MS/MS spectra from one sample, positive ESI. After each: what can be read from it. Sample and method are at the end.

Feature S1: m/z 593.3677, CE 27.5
275.2009	73	C18H27O2+
145.1013	46	C11H13+
107.0858	53	C8H11+
105.0703	58	C8H9+
95.0859	48	C7H11+
93.0704	73	C7H9+
91.0547	73	C7H7+
81.0705	95	C6H9+
79.0549	85	C6H7+
67.0551	100	C5H7+
What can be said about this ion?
Tentative composition C33H53O9+. Confidence 0.85.

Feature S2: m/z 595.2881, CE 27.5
335.2580	100	C21H35O3+
287.0549	54	C15H11O6+
107.0862	14	C8H11+
98.9847	27	H4O4P+
95.0860	26	C7H11+
93.0705	22	C7H9+
81.0706	37	C6H9+
79.0550	20	C6H7+
69.0707	10	C5H9+
67.0551	36	C5H7+
Best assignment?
A weak lead: LPI 18:3, C27H47O12P, [M+H]+. Confidence 0.63.

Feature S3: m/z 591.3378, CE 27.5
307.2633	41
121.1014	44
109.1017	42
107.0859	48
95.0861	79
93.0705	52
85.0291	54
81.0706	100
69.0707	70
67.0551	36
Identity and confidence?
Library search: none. No formula scored well. Small ions: 121.1014 C9H13+, 109.1017 C8H13+, 107.0859 C8H11+, 95.0861 C7H11+, 93.0705 C7H9+.

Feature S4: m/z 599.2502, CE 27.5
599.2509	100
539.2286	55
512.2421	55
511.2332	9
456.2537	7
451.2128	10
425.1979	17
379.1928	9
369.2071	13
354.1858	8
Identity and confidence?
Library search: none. Candidate ion formulas, none certain: C33H35N4O7+, score 0.11. Losses from the precursor: C2H4O2 to 539.2286.

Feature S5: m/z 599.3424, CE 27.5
229.1434	15	C12H21O4+
207.0652	100	C11H11O4+
175.0391	58	C10H7O3+
147.1168	15	C11H15+
147.0441	34	C9H7O2+
119.0495	41	C8H7O+
91.0548	37	C7H7+
81.0706	16	C6H9+
69.0343	14	C4H5O+
67.0550	13	C5H7+
Best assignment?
Tentative composition C31H51O11+. Confidence 0.59.

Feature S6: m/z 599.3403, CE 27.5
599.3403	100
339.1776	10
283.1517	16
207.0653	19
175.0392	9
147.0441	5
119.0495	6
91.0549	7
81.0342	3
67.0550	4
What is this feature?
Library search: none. No formula scored well.

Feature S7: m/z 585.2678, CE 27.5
585.2663	100	C30H42NaO10+ precursor
293.0557	4
287.1147	4
269.1063	6
167.0709	8	C9H11O3+
149.0123	6
109.1016	4	C8H13+
81.0705	5	C6H9+
67.0551	7	C5H7+
56.9657	5
Which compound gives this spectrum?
Tentative composition C30H42NaO10+. Confidence 0.63.

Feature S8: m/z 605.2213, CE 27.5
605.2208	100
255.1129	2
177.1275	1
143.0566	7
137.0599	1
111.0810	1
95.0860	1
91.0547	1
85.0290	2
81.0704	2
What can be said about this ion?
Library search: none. No formula scored well. Small ions: 137.0599 C8H9O2+, 111.0810 C7H11O+, 95.0860 C7H11+, 91.0547 C7H7+, 85.0290 C4H5O2+, 81.0704 C6H9+. Often a marker: 91.0547 (benzyl or tropylium); isomers are possible.

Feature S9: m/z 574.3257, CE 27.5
331.2841	14	C19H39O4+
313.2737	100	C19H37O3+
239.2369	28	C16H31O+
109.1015	16	C8H13+
95.0861	27	C7H11+
85.1019	18	C6H13+
81.0706	23	C6H9+
71.0864	31	C5H11+
67.0551	19	C5H7+
57.0708	38	C4H9+
Identity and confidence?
A weak lead: SQMG 16:0, C25H48O11S, [M+NH4]+. Confidence 0.66.

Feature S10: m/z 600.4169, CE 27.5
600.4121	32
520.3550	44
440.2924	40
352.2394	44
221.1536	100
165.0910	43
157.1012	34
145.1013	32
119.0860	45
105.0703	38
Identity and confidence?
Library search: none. Candidate ion formulas, none certain: C36H59NO4P+, score 0.14. Small ions: 157.1012 C12H13+, 145.1013 C11H13+, 119.0860 C9H11+, 105.0703 C8H9+.

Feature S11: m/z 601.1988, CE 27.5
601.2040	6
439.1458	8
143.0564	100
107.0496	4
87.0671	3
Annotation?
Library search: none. Candidate ion formulas, none certain: C24H33N4O14+, score 0.20.

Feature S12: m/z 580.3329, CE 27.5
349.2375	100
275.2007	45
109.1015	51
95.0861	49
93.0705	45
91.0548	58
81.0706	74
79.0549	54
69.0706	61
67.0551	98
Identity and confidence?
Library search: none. No formula scored well. Small ions: 109.1015 C8H13+, 95.0861 C7H11+, 93.0705 C7H9+, 91.0548 C7H7+. Often a marker: 91.0548 (benzyl or tropylium); isomers are possible.

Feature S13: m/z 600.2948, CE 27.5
308.0909	30	C10H18N3O6S+
293.2113	20	C18H29O3+
275.2007	32	C18H27O2+
207.0653	19	C11H11O4+
179.0486	100
162.0221	42	C5H8NO3S+
116.0168	21	C4H6NOS+
91.0549	16	C7H7+
76.0223	76	C2H6NS+
58.9959	16	C2H3S+
Which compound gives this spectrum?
Tentative composition C28H46N3O9S+. Confidence 0.86.

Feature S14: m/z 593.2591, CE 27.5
369.1183	15	C17H21O9+
207.0653	100	C11H11O4+
175.0391	52	C10H7O3+
167.0708	9	C9H11O3+
147.0441	28	C9H7O2+
127.0390	8	C6H7O3+
119.0493	26	C8H7O+
95.0861	9	C7H11+
91.0548	22	C7H7+
69.0343	12	C4H5O+
What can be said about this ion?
Tentative composition C30H41O12+. Confidence 0.84.

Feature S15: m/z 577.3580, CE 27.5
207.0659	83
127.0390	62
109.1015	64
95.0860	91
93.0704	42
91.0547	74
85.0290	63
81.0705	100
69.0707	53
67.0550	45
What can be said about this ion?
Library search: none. No formula scored well. Small ions: 127.0390 C6H7O3+, 109.1015 C8H13+, 95.0860 C7H11+, 93.0704 C7H9+, 91.0547 C7H7+. Often a marker: 91.0547 (benzyl or tropylium); isomers are possible.

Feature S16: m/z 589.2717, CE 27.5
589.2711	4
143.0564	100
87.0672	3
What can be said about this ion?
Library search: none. Candidate ion formulas, none certain: C25H41N4O12+, score 0.16.

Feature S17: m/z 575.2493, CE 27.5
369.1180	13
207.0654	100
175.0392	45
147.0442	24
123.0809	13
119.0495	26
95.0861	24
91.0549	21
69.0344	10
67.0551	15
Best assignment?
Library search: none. No formula scored well. Small ions: 123.0809 C8H11O+, 95.0861 C7H11+.

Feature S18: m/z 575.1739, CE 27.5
575.1726	93	C26H32NaO13+ precursor
467.1164	100	C19H24NaO12+ loss of C7H8O
331.1000	15	C12H20NaO9+
321.0581	36	C13H14NaO8+
287.0560	3
207.0653	3
159.0054	16	C7H4NaO3+
95.0861	3
91.0548	4	C7H7+
85.0300	3
Which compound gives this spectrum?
[M+Na]+ of C26H32O13; probably benzyl 2-neohesperidosyloxy-6-hydroxybenzoate, CC1OC(OC2C(Oc3cccc(O)c3C(=O)OCc3ccccc3)OC(CO)C(O)C2O)C(O)C(O)C1O or a near isomer. Likely class: Organooxygen compounds. Confidence 0.77.
Candidates for C26H32O13 [M+Na]+, with the chance of each: benzyl 2-neohesperidosyloxy-6-hydroxybenzoate, CC1OC(OC2C(Oc3cccc(O)c3C(=O)OCc3ccccc3)OC(CO)C(O)C2O)C(O)C(O)C1O: 11%; something else: 89%

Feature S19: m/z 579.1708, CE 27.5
433.1134	14	C21H21O10+ loss of C6H10O4
271.0602	100	C15H11O5+
153.0184	3
85.0291	4	C4H5O2+
71.0500	3
Annotation?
[M+H]+ of C27H30O14; a weak lead is Rhoifolin, CC1OC(OC2C(Oc3cc(O)c4c(=O)cc(-c5ccc(O)cc5)oc4c3)OC(CO)C(O)C2O)C(O)C(O)C1O or something close to it. Confidence 0.69.

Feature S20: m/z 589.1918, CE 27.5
341.1383	87	C20H21O5+
285.0760	7	C16H13O5+
267.0652	16	C16H11O4+
189.1275	11	C13H17O+
179.0339	7	C9H7O4+
173.0600	4	C11H9O2+
171.0289	43	C7H7O5+
153.0183	100	C7H5O4+
69.0707	4
67.0186	6	C4H3O+
Annotation?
C29H33O13+; most likely C29H32O13 as [M+H]+. No structure assigned. Confidence 0.84.

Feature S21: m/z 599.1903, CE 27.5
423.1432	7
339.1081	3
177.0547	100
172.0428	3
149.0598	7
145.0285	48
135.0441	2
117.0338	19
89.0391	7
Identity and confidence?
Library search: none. Candidate ion formulas, none certain: C34H31O10+, score 0.64. If right, neutral C34H30O10, [M+H]+. Assuming C34H31O10+: assigned ions: 423.1432 C24H23O7+, 177.0547 C10H9O3+, 149.0598 C9H9O2+, 145.0285 C9H5O2+, 117.0338 C8H5O+, 89.0391 C7H5+.

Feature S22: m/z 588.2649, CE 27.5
211.0965	100	C11H15O4+
193.0860	57	C11H13O3+
179.0704	6	C10H11O3+
167.0706	7	C9H11O3+
165.0910	11	C10H13O2+
150.0676	10
147.0443	6	C9H7O2+
137.0599	8	C8H9O2+
133.0647	14	C9H9O+
105.0702	13	C8H9+
Identity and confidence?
[M+NH4]+ of C27H38O13; a weak lead is COc1cc(C(O)C(CO)Oc2c(OC)cc(CCCO)cc2OC)ccc1OC1OC(CO)C(O)C(O)C1O or something close to it. Confidence 0.52.

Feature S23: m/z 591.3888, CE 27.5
291.1956	88	C18H27O3+
119.0859	44	C9H11+
107.0860	46	C8H11+
105.0704	58	C8H9+
93.0705	80	C7H9+
91.0548	72	C7H7+
81.0706	92	C6H9+
79.0549	86	C6H7+
67.0551	100	C5H7+
55.0551	51	C4H7+
Annotation?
C34H55O8+; most likely C34H54O8 as [M+H]+. No structure assigned. Confidence 0.80.

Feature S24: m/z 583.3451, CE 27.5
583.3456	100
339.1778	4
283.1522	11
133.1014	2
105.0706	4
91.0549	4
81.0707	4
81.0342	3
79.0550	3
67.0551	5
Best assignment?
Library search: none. No formula scored well. Small ions: 133.1014 C10H13+.

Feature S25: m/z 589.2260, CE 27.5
589.2258	100	C28H38NaO12+ precursor
427.1748	4	C24H27O7+ loss of C4H11NaO5
395.1304	4	C17H24NaO9+ loss of C11H14O3
379.1365	11	C17H24NaO8+
365.1197	3
271.0599	3	C15H11O5+
217.0838	3	C11H14NaO3+
216.0759	13	C11H13NaO3+•
189.0524	5	C9H10NaO3+
91.0549	4	C7H7+
What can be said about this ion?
Tentative composition C28H38NaO12+. Confidence 0.89.

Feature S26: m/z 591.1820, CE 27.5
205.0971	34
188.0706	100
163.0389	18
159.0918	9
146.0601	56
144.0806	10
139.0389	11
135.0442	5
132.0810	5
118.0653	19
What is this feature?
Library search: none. Candidate ion formulas, none certain: C27H31N2O13+, score 0.58. Assuming C27H31N2O13+: peaks explained: 205.0971 C11H13N2O2+, 188.0706 C11H10NO2+, 163.0389 C9H7O3+, 159.0918 C10H11N2+, 146.0601 C9H8NO+, 144.0806 C10H10N+, 139.0389 C7H7O3+, 135.0442 C8H7O2+, 132.0810 C9H10N+, 118.0653 C8H8N+.

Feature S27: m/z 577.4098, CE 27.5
545.3843	47	C33H53O6+ loss of CH4O
527.3726	66	C33H51O5+ loss of CH6O2
119.0859	47	C9H11+
105.0703	55	C8H9+
95.0861	69	C7H11+
93.0704	70	C7H9+
91.0548	55	C7H7+
81.0706	100	C6H9+
79.0550	68	C6H7+
67.0551	88	C5H7+
Best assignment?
C34H57O7+; most likely C34H56O7 as [M+H]+. No structure assigned. Confidence 0.76.

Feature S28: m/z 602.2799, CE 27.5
405.1905	20	C22H29O7+ loss of C6H15NO6
387.1803	11
355.1540	13
193.0861	15	C11H13O3+
167.0704	100	C9H11O3+
163.0755	11	C10H11O2+
161.0598	6	C10H9O2+
133.0650	5	C9H9O+
131.0494	5	C9H7O+
123.0443	6	C7H7O2+
Annotation?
[M+NH4]+ of C28H40O13; a weak lead is COc1cc(CC(CO)C(COC2OC(CO)C(O)C(O)C2O)Cc2cc(OC)c(O)c(OC)c2)cc(OC)c1O or something close to it. Confidence 0.51.
Candidates for C28H40O13 [M+NH4]+, with the chance of each: COc1cc(CC(CO)C(COC2OC(CO)C(O)C(O)C2O)Cc2cc(OC)c(O)c(OC)c2)cc(OC)c1O: 23%; COCC(Cc1cc(OC)c(O)c(OC)c1)C(COC1OC(CO)C(O)C(O)C1O)Cc1cc(O)c(O)c(OC)c1: 4%; COc1cc(CC(CO)C(CO)Cc2cc(OC)c(OC3OC(CO)C(O)C(O)C3O)c(OC)c2)cc(OC)c1O: 3%; something else: 70%

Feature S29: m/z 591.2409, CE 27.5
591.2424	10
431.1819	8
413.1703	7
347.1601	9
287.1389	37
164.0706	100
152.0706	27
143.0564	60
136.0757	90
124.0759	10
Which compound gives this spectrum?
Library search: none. No formula scored well. Small ions: 152.0706 C8H10NO2+, 136.0757 C8H10NO+, 124.0759 C7H10NO+. Often a marker: 136.0757 (tyrosine immonium); isomers are possible.

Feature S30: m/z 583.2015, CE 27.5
341.1010	12
317.1023	13	C17H17O6+
274.0680	18	C11H14O8+•
273.0659	33
272.0634	26
271.0599	22	C15H11O5+
167.0704	13	C9H11O3+
107.0495	100	C7H7O+
85.0290	25	C4H5O2+
71.0499	17	C4H7O+
Best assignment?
[M+H]+ of C27H34O14; probably naringin dihydrochalcone, CC1OC(OC2C(Oc3cc(O)c(C(=O)CCc4ccc(O)cc4)c(O)c3)OC(CO)C(O)C2O)C(O)C(O)C1O or a near isomer. Confidence 0.78.
Candidates for C27H34O14 [M+H]+, with the chance of each: naringin dihydrochalcone, CC1OC(OC2C(Oc3cc(O)c(C(=O)CCc4ccc(O)cc4)c(O)c3)OC(CO)C(O)C2O)C(O)C(O)C1O: 78%; CC1OC(OCC2OC(Oc3cc(O)c(C(=O)CCc4ccc(O)cc4)c(O)c3)C(O)C(O)C2O)C(O)C(O)C1O: 4%; CC1OC(OC2C(Oc3cc(O)c4c(c3)OC(c3ccc(O)cc3)CC4O)OC(CO)C(O)C2O)C(O)C(O)C1O: 3%; something else: 15%

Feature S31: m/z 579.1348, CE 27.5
331.0812	100	C17H15O7+
316.0578	35	C16H12O7+•
315.0501	3
301.0349	12	C15H9O7+
298.0473	2
287.0551	4
273.0396	11	C14H9O6+
271.0601	13	C15H11O5+
245.0445	7	C13H9O5+
What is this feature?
[M+H]+ of C26H26O15; probably tricin 7-(6-malonylglucoside), COc1cc(-c2cc(=O)c3c(O)cc(OC4OC(COC(=O)CC(=O)O)C(O)C(O)C4O)cc3o2)cc(OC)c1O or a near isomer. Confidence 0.78.
Candidates, with the chance of each: COc1cc(-c2[o+]c3cc(O)cc(O)c3cc2OC2OC(COC(=O)CC(=O)O)C(O)C(O)C2O)cc(OC)c1O as [M]+: 19%; tricin 7-(6-malonylglucoside), COc1cc(-c2cc(=O)c3c(O)cc(OC4OC(COC(=O)CC(=O)O)C(O)C(O)C4O)cc3o2)cc(OC)c1O as [M+H]+: 10%; something else: 71%

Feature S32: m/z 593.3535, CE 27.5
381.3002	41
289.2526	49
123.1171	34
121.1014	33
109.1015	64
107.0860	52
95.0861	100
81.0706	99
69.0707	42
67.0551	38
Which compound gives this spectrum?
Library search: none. No formula scored well. Small ions: 123.1171 C9H15+, 121.1014 C9H13+, 109.1015 C8H13+, 107.0860 C8H11+, 95.0861 C7H11+.

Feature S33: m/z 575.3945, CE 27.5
131.0858	44	C10H11+
119.0858	49	C9H11+
105.0703	70	C8H9+
95.0861	63	C7H11+
93.0705	71	C7H9+
91.0548	81	C7H7+
81.0706	100	C6H9+
79.0550	87	C6H7+
67.0551	93	C5H7+
55.0552	48	C4H7+
Which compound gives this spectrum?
C34H55O7+; most likely C34H54O7 as [M+H]+. No structure assigned. Confidence 0.75.

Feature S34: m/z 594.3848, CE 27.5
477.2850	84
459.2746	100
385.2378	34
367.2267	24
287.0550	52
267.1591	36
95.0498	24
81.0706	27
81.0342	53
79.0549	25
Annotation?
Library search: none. No formula scored well.

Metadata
Study organism: Wisteria sinensis
MS platform: Q Exactive
Dataset: Reference metabolome of Wisteria sinensis, several tissues, redundant spectra removed
